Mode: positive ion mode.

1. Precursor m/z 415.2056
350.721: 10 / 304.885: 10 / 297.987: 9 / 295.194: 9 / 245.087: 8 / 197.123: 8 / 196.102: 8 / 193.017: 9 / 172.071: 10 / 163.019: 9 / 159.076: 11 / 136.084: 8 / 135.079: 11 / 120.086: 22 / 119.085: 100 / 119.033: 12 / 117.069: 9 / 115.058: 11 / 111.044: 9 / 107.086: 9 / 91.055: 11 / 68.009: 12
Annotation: Ion formula probably C22H32NaO6+. Estimated probability 0.61. Observed at 312 s.
Peaks:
159.076 C9H12NaO+
119.085 C9H11+
119.033 C4H7O4+
111.044 C6H7O2+
107.086 C8H11+
91.055 C7H7+

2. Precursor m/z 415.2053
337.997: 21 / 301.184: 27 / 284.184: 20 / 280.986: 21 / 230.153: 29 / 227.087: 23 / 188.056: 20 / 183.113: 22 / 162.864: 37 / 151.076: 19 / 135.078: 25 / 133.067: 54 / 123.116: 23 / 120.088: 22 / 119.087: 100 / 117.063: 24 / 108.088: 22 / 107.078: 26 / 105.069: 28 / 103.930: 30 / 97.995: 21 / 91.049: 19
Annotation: Ion formula probably C26H27N2O3+. This scan alone may not settle the call. Some main peaks are unassigned, so the spectrum may be mixed. Observed at 328 s.

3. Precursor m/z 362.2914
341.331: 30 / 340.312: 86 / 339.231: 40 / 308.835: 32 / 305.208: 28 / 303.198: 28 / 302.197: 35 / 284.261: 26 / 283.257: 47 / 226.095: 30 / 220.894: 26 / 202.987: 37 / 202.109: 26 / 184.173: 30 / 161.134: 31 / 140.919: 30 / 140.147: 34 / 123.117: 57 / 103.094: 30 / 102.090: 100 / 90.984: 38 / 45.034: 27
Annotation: Ion formula probably C19H40NO5+. This scan alone may not settle the call. Some main peaks are unassigned, so the spectrum may be mixed. Observed at 335 s.

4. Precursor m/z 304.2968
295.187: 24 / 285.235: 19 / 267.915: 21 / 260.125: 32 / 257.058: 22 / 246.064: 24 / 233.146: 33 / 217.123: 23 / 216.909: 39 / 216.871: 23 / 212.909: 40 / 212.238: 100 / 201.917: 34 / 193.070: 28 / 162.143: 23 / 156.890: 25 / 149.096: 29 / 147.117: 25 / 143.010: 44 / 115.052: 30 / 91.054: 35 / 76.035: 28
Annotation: Tentatively Benzododecinium, CCCCCCCCCCCC[N+](C)(C)Cc1ccccc1 or a related isomer (C21H38N, [M]+). Some main peaks are unassigned, so the spectrum may be mixed. Observed at 346 s.

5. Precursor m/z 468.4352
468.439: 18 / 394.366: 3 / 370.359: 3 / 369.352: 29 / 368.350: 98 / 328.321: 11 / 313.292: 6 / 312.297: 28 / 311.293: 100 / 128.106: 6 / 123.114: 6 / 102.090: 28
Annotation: Tentatively CCCCCCCCCCCCCCCCCC(=O)OCCN1C(C)(C)CC(O)CC1(C)C or a related isomer (C29H57NO3, [M+H]+). Likely class: Fatty Acyls. Estimated probability 0.62. Observed at 384 s.
Peaks:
468.439 C29H58NO3+ (precursor)
368.350 C23H46NO2+
328.321 C20H42NO2+
311.293 C20H39O2+
128.106 C7H14NO+
102.090 C5H12NO+
Structure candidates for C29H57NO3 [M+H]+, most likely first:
CCCCCCCCCCCCCCCCCC(=O)OCCN1C(C)(C)CC(O)CC1(C)C (0.62)
not listed (0.38)

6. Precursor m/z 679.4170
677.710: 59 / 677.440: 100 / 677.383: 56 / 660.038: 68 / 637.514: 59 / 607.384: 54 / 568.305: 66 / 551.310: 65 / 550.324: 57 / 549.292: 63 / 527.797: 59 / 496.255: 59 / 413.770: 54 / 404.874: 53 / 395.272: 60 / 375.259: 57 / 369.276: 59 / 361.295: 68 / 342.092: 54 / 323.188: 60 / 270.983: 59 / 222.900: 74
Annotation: Ion formula probably C39H60NaO8+. This ion alone may not settle the call. Some main peaks are unassigned, so the spectrum may be mixed. Observed at 421 s.

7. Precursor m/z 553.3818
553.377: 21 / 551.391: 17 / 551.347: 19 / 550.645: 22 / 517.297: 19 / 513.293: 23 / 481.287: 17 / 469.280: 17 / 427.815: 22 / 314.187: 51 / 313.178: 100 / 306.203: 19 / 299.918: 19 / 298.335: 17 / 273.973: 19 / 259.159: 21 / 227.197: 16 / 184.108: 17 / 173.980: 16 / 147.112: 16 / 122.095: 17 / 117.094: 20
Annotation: Ion formula probably C33H54NaO5+. This scan alone may not settle the call. Some main peaks are unassigned, so the spectrum may be mixed. Observed at 426 s.

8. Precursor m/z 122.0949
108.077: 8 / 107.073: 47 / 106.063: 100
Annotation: Tentatively N,N-Dimethylaniline, CN(C)c1ccccc1 (C8H11N, [M+H]+). Likely class: Pyridines and derivatives. Estimated probability 0.59. Observed at 451 s.
Peaks:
106.063 C7H8N+ loss of CH4
Structure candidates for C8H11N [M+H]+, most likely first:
N,N-Dimethylaniline, CN(C)c1ccccc1 (0.59)
2,4,6-Trimethylpyridine, Cc1cc(C)nc(C)c1 (0.05)
not listed (0.36)

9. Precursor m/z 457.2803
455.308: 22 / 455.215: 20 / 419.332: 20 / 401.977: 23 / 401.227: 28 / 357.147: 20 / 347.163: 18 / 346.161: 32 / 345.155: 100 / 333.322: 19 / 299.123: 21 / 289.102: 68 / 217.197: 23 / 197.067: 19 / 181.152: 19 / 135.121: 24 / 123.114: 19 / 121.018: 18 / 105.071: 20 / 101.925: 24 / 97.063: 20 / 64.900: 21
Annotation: Ion formula probably C24H41O8+. Some main peaks are unassigned, so the spectrum may be mixed. Observed at 456 s.

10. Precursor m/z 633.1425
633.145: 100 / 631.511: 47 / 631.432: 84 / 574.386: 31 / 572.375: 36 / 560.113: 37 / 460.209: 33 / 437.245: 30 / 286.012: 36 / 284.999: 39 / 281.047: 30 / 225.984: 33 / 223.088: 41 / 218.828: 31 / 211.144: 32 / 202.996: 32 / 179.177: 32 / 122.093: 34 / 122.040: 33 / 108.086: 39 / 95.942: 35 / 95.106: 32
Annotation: Ion formula probably C27H30NaO16+. This ion alone may not settle the call. Observed at 464 s.

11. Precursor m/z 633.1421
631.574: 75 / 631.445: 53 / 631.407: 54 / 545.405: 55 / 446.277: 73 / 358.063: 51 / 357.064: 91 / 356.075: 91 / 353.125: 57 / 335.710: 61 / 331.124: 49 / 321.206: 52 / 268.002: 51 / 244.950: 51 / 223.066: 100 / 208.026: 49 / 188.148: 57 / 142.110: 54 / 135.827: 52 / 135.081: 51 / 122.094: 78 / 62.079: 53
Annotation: Ion formula probably C27H30NaO16+. This ion alone may not settle the call. Observed at 465 s.

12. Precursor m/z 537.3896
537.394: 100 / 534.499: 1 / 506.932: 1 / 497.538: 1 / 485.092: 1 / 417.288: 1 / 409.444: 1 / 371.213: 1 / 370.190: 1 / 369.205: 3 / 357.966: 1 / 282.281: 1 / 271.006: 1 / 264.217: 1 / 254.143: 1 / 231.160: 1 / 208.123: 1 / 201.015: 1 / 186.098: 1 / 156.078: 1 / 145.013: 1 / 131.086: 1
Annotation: Ion formula probably C30H53N2O6+. Estimated probability 0.58. Observed at 476 s.
Peaks:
537.394 C30H53N2O6+ (precursor)
371.213 C18H31N2O6+
369.205 C18H29N2O6+
282.281 C18H36NO+
264.217 C13H30NO4+
231.160 C12H23O4+
201.015 C6H5N2O6+
145.013 C5H5O5+
131.086 C10H11+
Structure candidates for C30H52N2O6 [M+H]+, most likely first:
1,2-didodecoxy-4,5-dinitrobenzene, CCCCCCCCCCCCOc1cc([N+](=O)[O-])c([N+](=O)[O-])cc1OCCCCCCCCCCCC (0.43)
not listed (0.57)

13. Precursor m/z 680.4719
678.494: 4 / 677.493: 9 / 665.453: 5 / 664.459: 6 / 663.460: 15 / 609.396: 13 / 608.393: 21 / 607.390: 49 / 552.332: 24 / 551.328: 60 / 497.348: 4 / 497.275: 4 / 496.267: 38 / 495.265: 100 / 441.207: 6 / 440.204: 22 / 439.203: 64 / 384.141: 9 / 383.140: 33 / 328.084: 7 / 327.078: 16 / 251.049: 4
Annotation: Likely Tris(2,4-di-tert-butylphenyl)phosphate, CC(C)(C)c1ccc(OP(=O)(Oc2ccc(C(C)(C)C)cc2C(C)(C)C)Oc2ccc(C(C)(C)C)cc2C(C)(C)C)c(C(C)(C)C)c1 (C42H63O4P, [M+NH4]+). Likely class: Organic phosphoric acids and derivatives. Estimated probability 0.83. Observed at 491 s.
Peaks:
607.390 C38H56O4P+ loss of C4H11N
551.328 C34H48O4P+
495.265 C30H40O4P+
439.203 C26H32O4P+
383.140 C22H24O4P+
Structure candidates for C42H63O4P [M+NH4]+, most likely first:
Tris(2,4-di-tert-butylphenyl)phosphate, CC(C)(C)c1ccc(OP(=O)(Oc2ccc(C(C)(C)C)cc2C(C)(C)C)Oc2ccc(C(C)(C)C)cc2C(C)(C)C)c(C(C)(C)C)c1 (0.83)
not listed (0.17)

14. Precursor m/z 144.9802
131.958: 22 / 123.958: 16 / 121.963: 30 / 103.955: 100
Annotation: Likely inorganic or metal-containing ion. This scan alone may not settle the call. Estimated probability 0.75. Observed at 496 s.

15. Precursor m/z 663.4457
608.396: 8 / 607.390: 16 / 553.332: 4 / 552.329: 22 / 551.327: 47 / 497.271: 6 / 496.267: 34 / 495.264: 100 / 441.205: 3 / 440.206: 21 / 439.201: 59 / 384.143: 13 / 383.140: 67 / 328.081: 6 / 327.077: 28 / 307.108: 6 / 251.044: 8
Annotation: Likely Tris(2,4-di-tert-butylphenyl)phosphate, CC(C)(C)c1ccc(OP(=O)(Oc2ccc(C(C)(C)C)cc2C(C)(C)C)Oc2ccc(C(C)(C)C)cc2C(C)(C)C)c(C(C)(C)C)c1 (C42H63O4P, [M+H]+). Likely class: Organic phosphoric acids and derivatives. Estimated probability 0.83. Observed at 497 s.
Peaks:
607.390 C38H56O4P+ loss of C4H8
551.327 C34H48O4P+
495.264 C30H40O4P+
439.201 C26H32O4P+
383.140 C22H24O4P+
251.044 C12H12O4P+
Structure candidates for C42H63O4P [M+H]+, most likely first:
Tris(2,4-di-tert-butylphenyl)phosphate, CC(C)(C)c1ccc(OP(=O)(Oc2ccc(C(C)(C)C)cc2C(C)(C)C)Oc2ccc(C(C)(C)C)cc2C(C)(C)C)c(C(C)(C)C)c1 (0.83)
not listed (0.17)

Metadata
Instrument: maXis
Extract: methanol
Dose: 10 µM
Run type: standard
Data set: NIH Pharmacologically Active Library
MassIVE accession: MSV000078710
